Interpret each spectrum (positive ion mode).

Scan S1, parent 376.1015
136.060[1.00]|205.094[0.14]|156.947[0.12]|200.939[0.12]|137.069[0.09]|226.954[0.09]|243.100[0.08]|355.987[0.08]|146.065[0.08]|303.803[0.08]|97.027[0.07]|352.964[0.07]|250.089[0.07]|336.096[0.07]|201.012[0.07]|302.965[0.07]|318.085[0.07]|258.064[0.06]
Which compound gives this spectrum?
Ion formula probably C12H19N5O7P+. Estimated probability 0.58. tR 2.6 min.
Assigned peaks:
- 318.085 C11H17N3O6P+ loss of CH2N2O
- 97.027 C5H5O2+
Candidates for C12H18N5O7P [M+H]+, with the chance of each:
- CCOP(=O)(O)OCC1OC(n2cnc3c(N)ncnc32)C(O)C1O (0.21)
- COP(=O)(OC)OCC1OC(n2cnc3c(N)ncnc32)C(O)C1O (0.06)
- something else (0.73)

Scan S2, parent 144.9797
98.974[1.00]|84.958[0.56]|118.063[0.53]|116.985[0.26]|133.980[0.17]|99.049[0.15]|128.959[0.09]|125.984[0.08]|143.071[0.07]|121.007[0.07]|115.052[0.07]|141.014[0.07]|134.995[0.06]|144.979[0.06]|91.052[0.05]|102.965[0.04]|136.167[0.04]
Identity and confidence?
Likely inorganic or metal-containing ion. Estimated probability 0.80. tR 2.7 min.

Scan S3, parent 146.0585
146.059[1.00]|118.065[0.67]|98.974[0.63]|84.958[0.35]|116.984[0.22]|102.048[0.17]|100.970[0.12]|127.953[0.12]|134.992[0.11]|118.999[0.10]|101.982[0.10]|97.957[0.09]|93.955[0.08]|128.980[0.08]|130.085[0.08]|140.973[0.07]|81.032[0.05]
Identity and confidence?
Ion formula probably C9H8NO+. A better scan would help confirm this. tR 2.6 min.

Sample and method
Organism or sample type: Mus musculus
MS platform: maXis
Run details: health: autism spectrum disorder model
Data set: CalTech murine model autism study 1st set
